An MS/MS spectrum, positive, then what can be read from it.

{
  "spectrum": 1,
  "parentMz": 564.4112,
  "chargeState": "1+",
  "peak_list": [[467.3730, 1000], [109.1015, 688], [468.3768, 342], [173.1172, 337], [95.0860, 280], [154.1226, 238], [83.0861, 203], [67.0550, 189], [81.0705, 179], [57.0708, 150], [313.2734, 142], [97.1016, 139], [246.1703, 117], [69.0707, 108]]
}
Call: Best ion formula, uncertain: C29H58NO9+. The call may need more than this one scan. RT = 1461 s.
Peak formulas, by exact mass: 57.0708: C4H9+; 67.0550: C5H7+; 69.0707: C5H9+; 81.0705: C6H9+; 83.0861: C6H11+; 95.0860: C7H11+; 97.1016: C7H13+; 109.1015: C8H13+; 154.1226: C9H16NO+; 173.1172: C9H17O3+; 246.1703: C12H24NO4+; 313.2734: C19H37O3+; 467.3730: C28H51O5+ (CH7NO4 lost)

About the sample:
Organism or sample type: Streptomyces nojiriensis
Acquired on: Q Exactive HF
Study design: Test upload of LC-MS data from Streptomyces nojiriensis, strain JCM3382, with three runs that appear to be replicates.
This injection: strain: JCM3382
Project: Test upload 20210730 test Data set
